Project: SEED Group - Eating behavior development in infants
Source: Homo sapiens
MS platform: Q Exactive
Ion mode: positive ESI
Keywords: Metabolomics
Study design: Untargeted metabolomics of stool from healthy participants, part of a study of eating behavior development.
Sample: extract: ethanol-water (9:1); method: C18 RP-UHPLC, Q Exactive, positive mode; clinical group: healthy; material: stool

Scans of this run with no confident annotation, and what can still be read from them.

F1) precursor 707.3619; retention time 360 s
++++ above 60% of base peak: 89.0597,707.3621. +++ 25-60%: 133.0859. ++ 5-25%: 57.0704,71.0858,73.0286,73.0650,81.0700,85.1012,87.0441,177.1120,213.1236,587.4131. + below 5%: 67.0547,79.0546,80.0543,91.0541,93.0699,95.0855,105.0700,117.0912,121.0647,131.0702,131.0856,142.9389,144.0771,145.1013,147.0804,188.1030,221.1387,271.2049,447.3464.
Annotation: By mass alone: 121.0647 C8H9O+, 117.0912 C6H13O2+, 105.0700 C8H9+, 95.0855 C7H11+, 93.0699 C7H9+, 91.0541 C7H7+, 89.0597 C4H9O2+, 87.0441 C4H7O2+, 85.1012 C6H13+, 81.0700 C6H9+, 79.0546 C6H7+, 73.0650 C4H9O+, 73.0286 C3H5O2+, 71.0858 C5H11+, 67.0547 C5H7+, 57.0704 C4H9+. Commonly read as 89.0597 (polyethylene glycol unit), though other structures fit.

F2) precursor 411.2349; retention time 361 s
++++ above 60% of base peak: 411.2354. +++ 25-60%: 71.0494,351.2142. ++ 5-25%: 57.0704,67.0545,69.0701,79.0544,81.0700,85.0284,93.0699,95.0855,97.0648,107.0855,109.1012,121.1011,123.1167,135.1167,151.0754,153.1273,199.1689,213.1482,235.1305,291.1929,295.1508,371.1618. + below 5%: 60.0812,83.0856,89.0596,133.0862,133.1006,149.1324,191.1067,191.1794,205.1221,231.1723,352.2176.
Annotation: Ion C20H36NaO7+, likely [M+Na]+ of C20H36O7; structure open. This scan alone may not settle the call.
Annotated peaks: 57.0704 = C4H9+ | 67.0545 = C5H7+ | 69.0701 = C5H9+ | 71.0494 = C4H7O+ | 79.0544 = C6H7+ | 81.0700 = C6H9+ | 83.0856 = C6H11+ | 85.0284 = C4H5O2+ | 89.0596 = C4H9O2+ | 93.0699 = C7H9+ | 95.0855 = C7H11+ | 97.0648 = C6H9O+ | 107.0855 = C8H11+ | 109.1012 = C8H13+ | 123.1167 = C9H15+ | 135.1167 = C10H15+ | 149.1324 = C11H17+ | 151.0754 = C9H11O2+ | 153.1273 = C10H17O+ | 191.1067 = C12H15O2+ | 191.1794 = C14H23+ | 199.1689 = C12H23O2+ | 205.1221 = C13H17O2+ | 213.1482 = C12H21O3+ loss of C8H15NaO4 | 231.1723 = C14H24NaO+ loss of C6H12O6 | 235.1305 = C12H20NaO3+ loss of C8H16O4 | 291.1929 = C16H28NaO3+ loss of C4H8O4 | 295.1508 = C14H24NaO5+ loss of C6H12O2 | 351.2142 = C18H32NaO5+ loss of C2H4O2 | 411.2354 = C20H36NaO7+ (precursor)

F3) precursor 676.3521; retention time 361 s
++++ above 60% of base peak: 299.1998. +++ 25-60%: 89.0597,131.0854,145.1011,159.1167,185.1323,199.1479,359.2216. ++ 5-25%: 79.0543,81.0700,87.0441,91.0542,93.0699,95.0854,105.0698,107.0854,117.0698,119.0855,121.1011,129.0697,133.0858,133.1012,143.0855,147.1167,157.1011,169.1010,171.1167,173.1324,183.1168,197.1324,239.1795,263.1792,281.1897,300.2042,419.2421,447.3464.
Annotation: Candidate ion formulas, none certain: C32H54NO14+ (100% of fragment height). Top candidate: [M+NH4]+ of C32H50O14. If C32H54NO14+: main product ions: 447.3464 C28H47O4+, 419.2421 C24H35O6+, 359.2216 C22H31O4+, 299.1998 C20H27O2+, 281.1897 C20H25O+, 263.1792 C20H23+, 239.1795 C18H23+, 199.1479 C15H19+, 197.1324 C15H17+, 185.1323 C14H17+, 183.1168 C14H15+, 173.1324 C13H17+, 171.1167 C13H15+, 169.1010 C13H13+, 159.1167 C12H15+, 157.1011 C12H13+, 147.1167 C11H15+, 145.1011 C11H13+, 143.0855 C11H11+, 131.0854 C10H11+, 129.0697 C10H9+, 119.0855 C9H11+, 117.0698 C9H9+, 107.0854 C8H11+, 105.0698 C8H9+, 95.0854 C7H11+, 93.0699 C7H9+, 91.0542 C7H7+, 89.0597 C4H9O2+, 87.0441 C4H7O2+, 81.0700 C6H9+, 79.0543 C6H7+.
